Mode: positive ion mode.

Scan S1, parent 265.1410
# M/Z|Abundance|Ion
265.142|100|C13H22NaO4+ precursor
249.112|12|
237.107|4|
215.019|4|
209.119|6|
208.102|13|
207.099|57|C10H16NaO3+ (loss of C3H6O)
195.052|6|
169.000|3|
149.062|3|
Annotation: Best ion formula, uncertain: C13H22NaO4+. (p = 0.79). RT = 2.5 min

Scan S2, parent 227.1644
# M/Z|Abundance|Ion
227.165|50|C13H23O3+ precursor
209.153|100|C13H21O2+ (loss of H2O)
191.143|42|C13H19O+ (loss of 2 H2O)
151.112|70|C10H15O+ (loss of C3H8O2)
149.134|23|
133.102|19|
127.111|74|C8H15O+
127.077|18|
123.082|20|
109.101|52|C8H13+
Annotation: Ion C13H23O3+, likely [M+H]+ of C13H22O3; structure open. (p = 0.88). RT = 2.8 min.
Possible structures for C13H22O3 [M+H]+ (probability): 0.19 6,6-dimethyl-2,5,10-undecanetrione, CC(=O)CCCC(C)(C)C(=O)CCC(C)=O; 0.81 not listed

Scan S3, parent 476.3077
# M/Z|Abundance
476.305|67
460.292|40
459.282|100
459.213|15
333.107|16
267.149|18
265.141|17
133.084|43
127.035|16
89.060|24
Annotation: Best ion formula, uncertain: C20H46NO11+. This scan alone may not settle the call. RT = 2.6 min

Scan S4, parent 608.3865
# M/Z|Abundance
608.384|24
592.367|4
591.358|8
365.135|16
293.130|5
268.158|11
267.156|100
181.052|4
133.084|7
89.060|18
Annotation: Best ion formula, uncertain: C26H58NO14+. Some main peaks are unassigned, so the spectrum may be mixed. RT = 2.8 min

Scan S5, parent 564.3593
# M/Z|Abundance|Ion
564.362|100|C24H54NO13+ precursor
548.336|10|
547.333|66|C24H51O13+ (loss of NH3)
337.103|15|
249.113|8|C14H17O4+
177.112|11|C8H17O4+
134.091|6|
133.085|22|C6H13O3+
89.059|26|C4H9O2+
87.044|7|C4H7O2+
Annotation: [M+NH4]+ of C24H50O13, probably dodecaethylene glycol, OCCOCCOCCOCCOCCOCCOCCOCCOCCOCCOCCOCCO. Likely class: Organooxygen compounds. (p = 0.71). RT = 2.7 min.
Possible structures for C24H50O13 [M+NH4]+ (probability): 0.71 dodecaethylene glycol, OCCOCCOCCOCCOCCOCCOCCOCCOCCOCCOCCOCCO; 0.29 not listed

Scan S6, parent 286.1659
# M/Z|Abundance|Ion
286.165|25|C14H24NO5+ precursor
240.157|10|
213.112|23|C11H17O4+ (loss of C3H7NO)
211.097|8|C11H15O4+ (loss of C3H9NO)
195.103|8|
173.064|11|
172.061|100|C7H10NO4+
167.071|16|C9H11O3+
163.077|11|
144.067|19|
Annotation: Ion C14H24NO5+, likely [M+H]+ of C14H23NO5; structure open. Likely class: Carboxylic acids and derivatives. This scan alone may not settle the call. (p = 0.89). RT = 2.3 min

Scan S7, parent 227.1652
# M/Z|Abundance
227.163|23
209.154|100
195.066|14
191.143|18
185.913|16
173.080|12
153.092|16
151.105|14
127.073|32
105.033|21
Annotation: Best ion formula, uncertain: C13H23O3+. RT = 2.5 min

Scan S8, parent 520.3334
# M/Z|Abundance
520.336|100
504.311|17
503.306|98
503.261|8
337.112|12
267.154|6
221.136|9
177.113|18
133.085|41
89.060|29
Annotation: Mass differences fit NH3 to 503.306. Low-mass fragments fit 89.060 C4H9O2+. Possible markers: 89.060 (polyethylene glycol unit). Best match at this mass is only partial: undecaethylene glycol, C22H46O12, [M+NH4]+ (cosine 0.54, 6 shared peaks). RT = 2.6 min

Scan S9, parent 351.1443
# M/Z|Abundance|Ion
351.145|32|C18H23O7+ precursor
333.133|88|C18H21O6+ (loss of H2O)
315.122|100|C18H19O5+ (loss of 2 H2O)
303.126|33|
283.097|97|C17H15O4+ (loss of CH8O3)
271.100|16|
239.105|49|C16H15O2+
197.098|15|
167.082|21|
165.067|19|
Annotation: Best ion formula, uncertain: C18H23O7+. This scan alone may not settle the call. (p = 0.72). RT = 2.3 min

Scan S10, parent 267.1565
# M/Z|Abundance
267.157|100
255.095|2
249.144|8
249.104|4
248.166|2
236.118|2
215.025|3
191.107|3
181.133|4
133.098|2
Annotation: No annotation. RT = 2.5 min

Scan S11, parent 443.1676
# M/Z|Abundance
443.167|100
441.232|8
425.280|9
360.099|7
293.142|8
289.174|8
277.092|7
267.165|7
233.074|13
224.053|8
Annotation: Best ion formula, uncertain: C22H28NaO8+. This scan alone may not settle the call. RT = 2.8 min

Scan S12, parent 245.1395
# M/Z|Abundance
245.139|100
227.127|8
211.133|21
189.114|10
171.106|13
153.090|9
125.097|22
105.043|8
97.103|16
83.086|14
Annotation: The ion is C12H21O5+. This scan alone may not settle the call. RT = 2.8 min

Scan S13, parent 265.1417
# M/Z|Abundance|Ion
265.141|100|C13H22NaO4+ precursor
237.084|5|
215.022|5|
208.101|15|
207.098|48|C10H16NaO3+ (loss of C3H6O)
207.063|6|C9H12NaO4+ (loss of C4H10)
197.012|7|
195.046|5|
179.004|9|
105.031|8|C5H6NaO+
Annotation: Best ion formula, uncertain: C13H22NaO4+. This scan alone may not settle the call. (p = 0.77). RT = 2.5 min

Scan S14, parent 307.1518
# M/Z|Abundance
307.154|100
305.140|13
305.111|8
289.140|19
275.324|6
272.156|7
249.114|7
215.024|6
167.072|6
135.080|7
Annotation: Best ion formula, uncertain: C15H24NaO5+. RT = 2.7 min

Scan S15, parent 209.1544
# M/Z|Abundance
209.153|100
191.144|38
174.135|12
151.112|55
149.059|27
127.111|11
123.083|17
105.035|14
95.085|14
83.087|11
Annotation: Best ion formula, uncertain: C13H21O2+. RT = 2.8 min

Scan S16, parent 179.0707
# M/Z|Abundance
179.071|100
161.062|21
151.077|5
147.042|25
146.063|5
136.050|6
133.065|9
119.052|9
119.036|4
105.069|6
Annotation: The ion is C10H11O3+. This scan alone may not settle the call. RT = 2.9 min

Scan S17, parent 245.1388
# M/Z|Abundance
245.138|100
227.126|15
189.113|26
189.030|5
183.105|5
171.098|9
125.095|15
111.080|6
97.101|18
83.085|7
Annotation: Best ion formula, uncertain: C12H21O5+. RT = 2.9 min

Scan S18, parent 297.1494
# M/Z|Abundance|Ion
297.150|27|C19H21O3+ precursor
295.149|16|
280.139|28|
279.138|100|C19H19O2+ (loss of H2O)
261.129|30|C19H17O+ (loss of 2 H2O)
237.092|42|C16H13O2+ (loss of C3H8O)
223.073|13|
219.082|12|
211.074|42|
165.071|15|C13H9+
Annotation: The ion is C19H21O3+. This scan alone may not settle the call. (p = 0.95). RT = 2.7 min.
Possible structures for C19H20O3 [M+H]+ (probability): 0.06 Cryptotanshinone, CC1COC2=C1C(=O)C(=O)c1c2ccc2c1CCCC2(C)C; 0.04 CC1CC2=C(O1)C(=O)c1c(ccc3c1CCCC3(C)C)C2=O; 0.90 not listed

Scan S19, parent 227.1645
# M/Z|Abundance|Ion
227.163|47|C13H23O3+ precursor
210.156|14|
209.155|73|
191.144|18|
167.142|14|
151.112|39|C10H15O+ (loss of C3H8O2)
133.100|15|C10H13+ (loss of C3H10O3)
127.112|100|C8H15O+
123.080|18|C8H11O+
109.101|57|C8H13+
Annotation: Ion C13H23O3+, likely [M+H]+ of C13H22O3; structure open. (p = 0.89). RT = 2.8 min.
Possible structures for C13H22O3 [M+H]+ (probability): 0.19 6,6-dimethyl-2,5,10-undecanetrione, CC(=O)CCCC(C)(C)C(=O)CCC(C)=O; 0.81 not listed

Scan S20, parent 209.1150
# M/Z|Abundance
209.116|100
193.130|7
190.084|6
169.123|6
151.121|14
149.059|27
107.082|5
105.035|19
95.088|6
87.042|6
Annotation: Low-mass fragments fit 169.123 C10H17O2+. RT = 2.5 min

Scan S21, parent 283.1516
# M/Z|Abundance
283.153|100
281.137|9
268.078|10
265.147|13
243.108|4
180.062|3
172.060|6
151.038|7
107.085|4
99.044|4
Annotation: Low-mass fragments fit 107.085 C8H11+. RT = 2.3 min

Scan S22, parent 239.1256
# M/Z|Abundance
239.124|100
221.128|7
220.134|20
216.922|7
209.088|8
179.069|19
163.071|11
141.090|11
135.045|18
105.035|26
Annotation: Best ion formula, uncertain: C11H20NaO4+. This scan alone may not settle the call. RT = 2.4 min

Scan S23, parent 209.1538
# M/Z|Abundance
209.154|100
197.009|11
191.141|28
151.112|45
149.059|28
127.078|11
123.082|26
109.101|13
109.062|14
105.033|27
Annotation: The ion is C13H21O2+. RT = 2.8 min

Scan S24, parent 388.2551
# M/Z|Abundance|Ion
388.254|19|C16H38NO9+ precursor
372.233|17|
371.228|100|C16H35O9+ (loss of NH3)
327.202|11|C14H31O8+ (loss of C2H7NO)
245.119|4|
221.135|9|
207.135|4|
177.113|13|C8H17O4+
133.086|41|C6H13O3+
89.060|23|C4H9O2+
Annotation: [M+NH4]+ of C16H34O9, probably Octaethylene glycol, OCCOCCOCCOCCOCCOCCOCCOCCO. Likely class: Organooxygen compounds. (p = 0.87). RT = 2.3 min.
Possible structures for C16H34O9 [M+NH4]+ (probability): 0.87 Octaethylene glycol, OCCOCCOCCOCCOCCOCCOCCOCCO; 0.13 not listed

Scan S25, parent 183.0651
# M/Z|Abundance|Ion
183.064|93|C9H11O4+ precursor
159.972|15|
156.082|10|
155.071|92|C8H11O3+ (loss of CO)
151.072|10|
140.050|43|
125.058|21|
123.044|100|C7H7O2+ (loss of C2H4O2)
95.049|33|C6H7O+ (loss of C3H4O3)
77.037|14|
Annotation: [M+H]+ of C9H10O4; best candidate, uncertain: Syringaldehyde, COc1cc(C=O)cc(OC)c1O. Likely class: Phenols. This scan alone may not settle the call. (p = 0.66). RT = 2.5 min.
Possible structures for C9H10O4 [M+H]+ (probability): 0.66 Syringaldehyde, COc1cc(C=O)cc(OC)c1O; 0.34 not listed

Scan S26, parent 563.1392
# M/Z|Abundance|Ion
563.144|22|
561.154|11|
365.141|13|
338.107|31|
337.105|100|
307.155|8|C17H23O5+
251.125|11|C12H20NaO4+
249.108|8|
249.071|22|
233.087|10|
Annotation: Best ion formula, uncertain: C24H28NaO14+. This scan alone may not settle the call. (p = 0.77). RT = 2.6 min

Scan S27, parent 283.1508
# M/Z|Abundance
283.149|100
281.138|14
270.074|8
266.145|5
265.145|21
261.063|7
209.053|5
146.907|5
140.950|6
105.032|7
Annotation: Unknown. RT = 2.3 min

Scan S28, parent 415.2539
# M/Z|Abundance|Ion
415.254|86|C18H39O10+ precursor
309.190|8|C14H29O7+
283.177|20|
221.136|15|
216.121|9|
202.108|8|
177.112|69|C8H17O4+
133.086|74|C6H13O3+
89.060|100|C4H9O2+
87.045|9|
Annotation: [M+H]+ of C18H38O10, probably Nonaethylene glycol, OCCOCCOCCOCCOCCOCCOCCOCCOCCO. Likely class: Organooxygen compounds. This scan alone may not settle the call. (p = 0.90). RT = 2.4 min.
Possible structures for C18H38O10 [M+H]+ (probability): 0.90 Nonaethylene glycol, OCCOCCOCCOCCOCCOCCOCCOCCOCCO; 0.10 not listed

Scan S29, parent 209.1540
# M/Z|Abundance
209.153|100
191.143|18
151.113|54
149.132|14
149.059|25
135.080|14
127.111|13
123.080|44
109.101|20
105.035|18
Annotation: The ion is C13H21O2+. RT = 2.8 min

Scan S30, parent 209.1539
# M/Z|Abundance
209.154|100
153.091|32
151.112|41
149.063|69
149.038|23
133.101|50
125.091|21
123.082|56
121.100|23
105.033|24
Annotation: The ion is C13H21O2+. RT = 2.5 min

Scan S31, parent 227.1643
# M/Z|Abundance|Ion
227.163|44|C13H23O3+ precursor
209.154|100|C13H21O2+ (loss of H2O)
191.143|20|C13H19O+ (loss of 2 H2O)
169.121|18|
151.112|53|C10H15O+ (loss of C3H8O2)
149.135|12|
127.111|70|C8H15O+
123.081|18|
109.101|46|C8H13+
99.045|16|
Annotation: Ion C13H23O3+, likely [M+H]+ of C13H22O3; structure open. This scan alone may not settle the call. (p = 0.90). RT = 2.8 min

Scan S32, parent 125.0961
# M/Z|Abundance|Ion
125.096|100|C8H13O+ precursor
111.040|3|
107.085|48|C8H11+ (loss of H2O)
94.126|4|
83.085|3|C6H11+ (loss of C2H2O)
83.048|14|
79.053|3|
Annotation: Ion C8H13O+, likely [M+H]+ of C8H12O; structure open. This scan alone may not settle the call. (p = 0.82). RT = 2.4 min.
Possible structures for C8H12O [M+H]+ (probability): 0.24 2,3-Dimethyl-2-cyclohexen-1-one, CC1=C(C)C(=O)CCC1; 0.04 2-propylcyclopent-2-en-1-one, CCCC1=CCCC1=O; 0.72 not listed

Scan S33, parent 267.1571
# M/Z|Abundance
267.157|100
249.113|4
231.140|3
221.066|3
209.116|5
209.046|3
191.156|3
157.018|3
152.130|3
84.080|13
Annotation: Low-mass fragments fit 84.080 C5H10N+. Possible markers: 84.080 (lysine or pipecolate immonium). RT = 2.4 min

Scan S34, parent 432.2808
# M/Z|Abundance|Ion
432.280|44|C18H42NO10+ precursor
416.262|13|
415.254|100|C18H39O10+ (loss of NH3)
327.203|5|
303.094|6|
265.168|4|
177.111|19|C8H17O4+
133.085|36|C6H13O3+
123.045|4|
89.059|27|C4H9O2+
Annotation: [M+NH4]+ of C18H38O10, probably Nonaethylene glycol, OCCOCCOCCOCCOCCOCCOCCOCCOCCO. (p = 0.84). RT = 2.4 min.
Possible structures for C18H38O10 [M+NH4]+ (probability): 0.84 Nonaethylene glycol, OCCOCCOCCOCCOCCOCCOCCOCCOCCO; 0.16 not listed

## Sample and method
Sample origin: Homo sapiens
MS platform: maXis
Run details: material: feces
Title: Danone fermentation study
Accession: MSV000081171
